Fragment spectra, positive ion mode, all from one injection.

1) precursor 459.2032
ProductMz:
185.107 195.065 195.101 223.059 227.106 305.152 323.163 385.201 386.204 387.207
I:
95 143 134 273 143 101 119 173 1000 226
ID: Not annotated. Observed at 8.7 min.

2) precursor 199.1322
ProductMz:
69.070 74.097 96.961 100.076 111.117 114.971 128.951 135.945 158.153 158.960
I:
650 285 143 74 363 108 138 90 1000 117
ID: Ion formula C11H19O3+; adduct and structure open. Some main peaks are unassigned, so the spectrum may be mixed. Observed at 8.7 min.

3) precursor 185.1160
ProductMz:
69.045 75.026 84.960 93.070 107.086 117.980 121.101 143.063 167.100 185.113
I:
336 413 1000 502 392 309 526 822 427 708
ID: Neutral losses: CH2O2 + H2O to 121.101. Low-mass fragments fit 121.101 C9H13+, 107.086 C8H11+, 93.070 C7H9+. Observed at 8.4 min.

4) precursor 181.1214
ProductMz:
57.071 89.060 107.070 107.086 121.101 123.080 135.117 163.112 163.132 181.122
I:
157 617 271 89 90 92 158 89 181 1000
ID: Likely formula C11H16O2 ([M+H]+, ion C11H17O2+). Confidence 0.80. Observed at 8.8 min.
Annotated peaks: 181.122 precursor; 163.112 C11H15O+ loss of H2O; 135.117 C10H15+ loss of CH2O2; 123.080 C8H11O+ loss of C3H6O; 121.101 C9H13+ loss of C2H4O2; 107.086 C8H11+ loss of C3H6O2; 57.071 C4H9+
Structure candidates for C11H16O2 [M+H]+, most likely first: 5% Dihydroactinidiolide, CC1(C)CCCC2(C)OC(=O)C=C12; 5% CC1=C(C)C2(C)CC(=O)OC2(C)C1; 90% none of these

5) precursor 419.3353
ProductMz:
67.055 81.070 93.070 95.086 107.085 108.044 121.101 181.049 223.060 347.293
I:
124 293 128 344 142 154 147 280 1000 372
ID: Low-mass fragments fit 121.101 C9H13+, 108.044 C6H6NO+, 107.085 C8H11+, 95.086 C7H11+, 93.070 C7H9+, 81.070 C6H9+, 67.055 C5H7+. Observed at 8.8 min.

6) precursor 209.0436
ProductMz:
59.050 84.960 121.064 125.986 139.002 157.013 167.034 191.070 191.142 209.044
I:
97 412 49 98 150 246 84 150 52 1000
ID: Neutral losses: C2H2O to 167.034. Low-mass fragments fit 59.050 C3H7O+. Observed at 8.6 min.

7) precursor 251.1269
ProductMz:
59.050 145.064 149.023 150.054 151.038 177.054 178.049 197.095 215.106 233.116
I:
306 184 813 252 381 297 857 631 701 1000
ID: [M+H]+ of C14H18O4; a weak lead is 8-hydroxy-3-(4-hydroxypentyl)-3,4-dihydroisochromen-1-one, CC(O)CCCC1Cc2cccc(O)c2C(=O)O1 or something close to it. Confidence 0.57. Observed at 8.6 min.
Annotated peaks: 233.116 C14H17O3+ loss of H2O; 215.106 C14H15O2+ loss of 2 H2O; 197.095 C14H13O+ loss of 3 H2O; 177.054 C10H9O3+ loss of C4H10O; 151.038 C8H7O3+; 149.023 C8H5O3+; 145.064 C10H9O+; 59.050 C3H7O+
Structure candidates for C14H18O4 [M+H]+, most likely first: 10% 8-hydroxy-3-(4-hydroxypentyl)-3,4-dihydroisochromen-1-one, CC(O)CCCC1Cc2cccc(O)c2C(=O)O1; 90% none of these

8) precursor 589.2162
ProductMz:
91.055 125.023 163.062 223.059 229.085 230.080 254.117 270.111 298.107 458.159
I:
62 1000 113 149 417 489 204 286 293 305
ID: Low-mass fragments fit 125.023 C6H5O3+, 91.055 C7H7+. Ranked ion formulas (unconfirmed): C32H33N2O9+ 0.21. Observed at 8.7 min.

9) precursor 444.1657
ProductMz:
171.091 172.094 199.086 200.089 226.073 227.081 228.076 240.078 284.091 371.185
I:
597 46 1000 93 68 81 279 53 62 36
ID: [M+H]+ of C24H21N5O4; best candidate, uncertain: BRD-K35234321-001-01-9, CC1C(=O)N2c3ccccc3C3(O)CC4C(=O)NC(C)(c5nc6ccccc6c(=O)n54)N1C23. Confidence 0.55. Observed at 8.5 min.
Annotated peaks: 284.091 C16H14NO4+; 228.076 C12H10N3O2+; 227.081 C13H11N2O2+; 199.086 C12H11N2O+; 171.091 C11H11N2+
Structure candidates for C24H21N5O4 [M+H]+, most likely first: 55% BRD-K35234321-001-01-9, CC1C(=O)N2c3ccccc3C3(O)CC4C(=O)NC(C)(c5nc6ccccc6c(=O)n54)N1C23; 4% CC1NC2N(C1=O)c1ccccc1C21CC2c3nc4ccccc4c(=O)n3C(O1)C(=O)N2C; 3% Fumiquinazoline, CC1NC2N(C1=O)c1ccccc1C21CC2C(=O)NC(C)(O1)c1nc3ccccc3c(=O)n12; 38% none of these

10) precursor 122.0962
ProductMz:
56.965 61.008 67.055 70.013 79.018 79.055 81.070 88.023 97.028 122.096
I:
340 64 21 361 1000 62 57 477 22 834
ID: Ion formula C8H12N+; adduct and structure open. A better scan would help confirm this. Some main peaks are unassigned, so the spectrum may be mixed. Observed at 8.6 min.

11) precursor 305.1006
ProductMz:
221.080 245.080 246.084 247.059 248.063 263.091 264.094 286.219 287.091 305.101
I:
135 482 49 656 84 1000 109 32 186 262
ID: [M+H]+ of C16H16O6; best candidate, uncertain: COc1cc(OC)c2c(O)c3c(cc2c1)OC(C)(O)CC3=O. Confidence 0.53. Observed at 8.7 min.
Annotated peaks: 305.101 precursor; 287.091 C16H15O5+ loss of H2O; 263.091 C14H15O5+ loss of C2H2O; 247.059 C13H11O5+ loss of C3H6O; 245.080 C14H13O4+ loss of C2H4O2; 221.080 C12H13O4+ loss of C4H4O2
Structure candidates for C16H16O6 [M+H]+, most likely first: 53% COc1cc(OC)c2c(O)c3c(cc2c1)OC(C)(O)CC3=O; 47% none of these

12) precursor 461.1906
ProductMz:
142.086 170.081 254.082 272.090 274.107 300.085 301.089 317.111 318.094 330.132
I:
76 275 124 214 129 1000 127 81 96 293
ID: Ion formula probably C24H25N6O4+. Another ion of the same compound would help confirm this. Confidence 0.69. Observed at 8.6 min.
Annotated peaks: 330.132 C16H18N4O4+•; 300.085 C14H12N4O4+•; 274.107 C15H16NO4+; 254.082 C15H12NO3+; 170.081 C8H12NO3+; 142.086 C7H12NO2+

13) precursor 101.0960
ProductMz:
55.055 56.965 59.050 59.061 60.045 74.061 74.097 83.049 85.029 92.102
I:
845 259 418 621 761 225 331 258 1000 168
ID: Likely formula C6H12O ([M+H]+, ion C6H13O+). Some main peaks are unassigned, so the spectrum may be mixed. Observed at 8.8 min.

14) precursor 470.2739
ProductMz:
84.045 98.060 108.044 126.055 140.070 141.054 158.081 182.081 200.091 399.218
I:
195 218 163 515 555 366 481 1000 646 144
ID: Ranked ion formulas (unconfirmed): C24H40NO8+ 0.74. Under C24H40NO8+: peaks explained: 200.091 C9H14NO4+, 182.081 C9H12NO3+, 158.081 C7H12NO3+, 141.054 C7H9O3+. Observed at 8.5 min.

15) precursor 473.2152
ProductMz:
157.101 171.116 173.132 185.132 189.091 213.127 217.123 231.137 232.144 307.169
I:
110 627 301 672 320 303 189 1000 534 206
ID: Low-mass fragments fit 173.132 C13H17+, 171.116 C13H15+, 157.101 C12H13+. Observed at 8.7 min.

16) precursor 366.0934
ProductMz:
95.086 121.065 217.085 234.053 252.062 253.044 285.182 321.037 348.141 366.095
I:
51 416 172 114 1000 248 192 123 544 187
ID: Ion formula probably C18H17NNaO6+. Confidence 0.57. Observed at 8.6 min.
Annotated peaks: 366.095 precursor; 321.037 C16H10NaO6+ loss of C2H7N; 252.062 C13H11NNaO3+; 234.053 C13H9NNaO2+; 217.085 C13H13O3+; 121.065 C8H9O+; 95.086 C7H11+
Structure candidates for C18H17NO6 [M+Na]+, most likely first: 38% Pestalamide A, CC(CC(=O)NC(=O)c1coc(Cc2ccccc2)cc1=O)C(=O)O; 62% none of these

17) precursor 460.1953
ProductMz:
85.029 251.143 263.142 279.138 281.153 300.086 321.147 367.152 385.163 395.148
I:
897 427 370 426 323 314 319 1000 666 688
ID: Likely calcium adduct ion: CaC18H34N3O8+. Confidence 0.59. Observed at 8.7 min.

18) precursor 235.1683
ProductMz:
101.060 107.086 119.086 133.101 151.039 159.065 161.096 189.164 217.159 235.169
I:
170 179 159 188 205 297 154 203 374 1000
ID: Likely formula C15H22O2 ([M+H]+, ion C15H23O2+). Confidence 0.71. Observed at 8.8 min.
Annotated peaks: 235.169 precursor; 217.159 C15H21O+ loss of H2O; 189.164 C14H21+ loss of CH2O2; 161.096 C11H13O+ loss of C4H10O; 133.101 C10H13+; 119.086 C9H11+; 107.086 C8H11+; 101.060 C5H9O2+

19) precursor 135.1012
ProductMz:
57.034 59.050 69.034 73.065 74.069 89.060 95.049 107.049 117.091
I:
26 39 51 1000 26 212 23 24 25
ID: [M+H]+ of C6H14O3, probably 2-(2-Ethoxyethoxy)ethanol, CCOCCOCCO. Class: Organooxygen compounds. Confidence 0.80. Observed at 8.7 min.
Annotated peaks: 89.060 C4H9O2+ loss of C2H6O; 73.065 C4H9O+ (*CCOCC); 69.034 C4H5O+ loss of C2H10O2
Structure candidates for C6H14O3 [M+H]+, most likely first: 80% 2-(2-Ethoxyethoxy)ethanol, CCOCCOCCO; 20% none of these

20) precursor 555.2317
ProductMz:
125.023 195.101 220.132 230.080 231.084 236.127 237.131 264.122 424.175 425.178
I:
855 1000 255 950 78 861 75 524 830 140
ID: Low-mass fragments fit 125.023 C6H5O3+. Ranked ion formulas (unconfirmed): C29H35N2O9+ 0.19. Observed at 8.6 min.

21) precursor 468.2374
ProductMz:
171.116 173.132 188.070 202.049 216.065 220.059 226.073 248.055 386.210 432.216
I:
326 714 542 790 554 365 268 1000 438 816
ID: Neutral losses: 2 H2O to 432.216. Low-mass fragments fit 173.132 C13H17+, 171.116 C13H15+. Observed at 8.5 min.

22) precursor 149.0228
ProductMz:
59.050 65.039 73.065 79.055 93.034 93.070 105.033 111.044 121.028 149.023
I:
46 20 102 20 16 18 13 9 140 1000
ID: Ion formula C8H5O3+; adduct and structure open. Possibly formed in the source. Observed at 8.5 min.

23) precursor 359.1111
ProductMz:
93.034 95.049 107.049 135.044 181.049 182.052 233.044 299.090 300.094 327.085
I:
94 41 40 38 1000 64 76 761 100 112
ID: Likely formula C19H18O7 ([M+H]+, ion C19H19O7+). Confidence 0.76. Observed at 8.6 min.
Annotated peaks: 327.085 C18H15O6+ loss of CH4O; 299.090 C17H15O5+ loss of C2H4O2; 233.044 C12H9O5+; 181.049 C9H9O4+; 95.049 C6H7O+; 93.034 C6H5O+

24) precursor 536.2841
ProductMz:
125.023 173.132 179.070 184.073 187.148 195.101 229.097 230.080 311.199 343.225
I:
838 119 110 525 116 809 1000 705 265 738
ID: Low-mass fragments fit 173.132 C13H17+, 125.023 C6H5O3+. Observed at 8.7 min.

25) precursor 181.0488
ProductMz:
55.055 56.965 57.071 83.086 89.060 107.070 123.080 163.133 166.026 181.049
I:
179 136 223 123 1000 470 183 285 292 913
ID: Ion formula probably C9H9O4+. A better scan would help confirm this. Observed at 8.6 min.

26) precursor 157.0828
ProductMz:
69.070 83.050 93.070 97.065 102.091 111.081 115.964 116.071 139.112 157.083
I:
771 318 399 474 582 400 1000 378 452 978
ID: Ion formula probably C6H14NaO3+. Another ion of the same compound would help confirm this. Some main peaks are unassigned, so the spectrum may be mixed. Observed at 8.6 min.

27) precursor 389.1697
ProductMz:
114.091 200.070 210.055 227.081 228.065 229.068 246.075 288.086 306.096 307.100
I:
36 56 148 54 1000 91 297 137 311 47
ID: Ion formula probably C20H25N2O6+. Confidence 0.68. Observed at 8.5 min.
Annotated peaks: 306.096 C15H16NO6+ loss of C5H9N; 288.086 C15H14NO5+; 246.075 C13H12NO4+; 228.065 C13H10NO3+; 227.081 C13H11N2O2+; 210.055 C13H8NO2+; 200.070 C12H10NO2+
Structure candidates for C20H21NO6 [M+NH4]+, most likely first: 16% Berkeleyamide B, CC(=O)OC(c1ccccc1)c1cc(=O)c(C(=O)NC(=O)CC(C)C)co1; 3% CCC(C)C(=O)NC(=O)c1coc(C(OC(C)=O)c2ccccc2)cc1=O; 81% none of these

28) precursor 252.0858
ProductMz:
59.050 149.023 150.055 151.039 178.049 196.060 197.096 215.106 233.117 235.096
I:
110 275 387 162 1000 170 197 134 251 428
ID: Likely formula C12H13NO5 ([M+H]+, ion C12H14NO5+). Confidence 0.85. Observed at 8.6 min.
Annotated peaks: 196.060 C9H10NO4+ loss of C3H4O; 178.049 C9H8NO3+ loss of C3H6O2; 151.039 C8H7O3+; 150.055 C8H8NO2+; 149.023 C8H5O3+; 59.050 C3H7O+

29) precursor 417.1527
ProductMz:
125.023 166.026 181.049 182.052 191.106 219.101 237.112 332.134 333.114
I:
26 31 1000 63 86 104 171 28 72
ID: [M+H]+ of C22H24O8; a weak lead is CC=CC1=CC2=C(CO1)C(=O)C(C)(O)C(OC(=O)c1c(O)cc(OC)c(O)c1C)C2 or something close to it. Class: Azaphilones. Confidence 0.68. Observed at 8.6 min.
Annotated peaks: 237.112 C13H17O4+; 219.101 C13H15O3+; 191.106 C12H15O2+; 181.049 C9H9O4+
Structure candidates for C22H24O8 [M+H]+, most likely first: 41% CC=CC1=CC2=C(CO1)C(=O)C(C)(O)C(OC(=O)c1c(O)cc(OC)c(O)c1C)C2; 5% Comazaphilone C, CC=CC1=CC2=C(CO1)C(=O)C(C)(OC(=O)c1c(C)cc(O)c(O)c1OC)C(O)C2; 54% none of these

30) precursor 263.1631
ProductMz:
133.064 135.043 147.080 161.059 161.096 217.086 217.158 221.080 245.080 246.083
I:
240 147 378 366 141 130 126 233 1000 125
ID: Ion formula C16H23O3+; adduct and structure open. Confidence 0.99. Observed at 8.8 min.
Annotated peaks: 217.158 C15H21O+ loss of CH2O2; 161.096 C11H13O+; 161.059 C10H9O2+; 147.080 C10H11O+; 135.043 C8H7O2+; 133.064 C9H9O+

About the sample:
Listed for the study as a whole: Bacteria, Fungi
MS platform: Q Exactive Plus
Preparation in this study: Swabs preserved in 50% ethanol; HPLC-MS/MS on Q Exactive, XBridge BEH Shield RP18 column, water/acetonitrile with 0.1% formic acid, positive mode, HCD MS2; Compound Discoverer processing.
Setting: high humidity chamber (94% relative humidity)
Material: building material coupon swab
Data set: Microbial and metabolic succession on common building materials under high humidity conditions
